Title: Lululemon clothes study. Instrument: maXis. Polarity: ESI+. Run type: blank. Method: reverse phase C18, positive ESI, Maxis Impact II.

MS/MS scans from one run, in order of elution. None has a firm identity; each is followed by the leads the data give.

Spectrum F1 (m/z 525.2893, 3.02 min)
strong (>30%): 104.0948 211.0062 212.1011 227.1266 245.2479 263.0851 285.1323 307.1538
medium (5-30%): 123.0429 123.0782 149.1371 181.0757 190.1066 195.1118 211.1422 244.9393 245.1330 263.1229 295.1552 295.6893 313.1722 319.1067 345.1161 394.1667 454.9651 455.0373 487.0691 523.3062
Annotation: Tentative composition C24H45O12+. Another ion of the same compound would help confirm this. Much of the strong signal is not assigned to this ion.

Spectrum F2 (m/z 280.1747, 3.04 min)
strong (>30%): 113.0601 [C6H9O2+] 263.1492 [C12H23O6+]
medium (5-30%): 113.0847 114.0631 143.1094 145.0744 161.1528 [C9H21O2+] 189.1111 [C9H17O4+] 197.1169 [C11H17O3+] 207.0959 213.0301 217.1541 219.1365 220.1311 221.0747 225.1171 227.1278 [C12H19O4+] 235.1067 243.0602 245.1450 246.1655 263.2044 264.1499 265.8474 271.0714 272.0920 277.0584 280.1732 [C12H26NO6+ precursor]
Annotation: Tentative composition C12H26NO6+. This scan alone may not settle the call. Estimated probability 0.75.

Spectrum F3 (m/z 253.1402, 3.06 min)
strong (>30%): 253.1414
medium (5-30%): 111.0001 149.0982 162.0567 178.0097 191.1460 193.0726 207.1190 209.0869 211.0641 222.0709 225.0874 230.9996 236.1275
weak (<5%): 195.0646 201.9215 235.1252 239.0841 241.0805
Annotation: Tentative composition C12H22NaO4+. This scan alone may not settle the call.
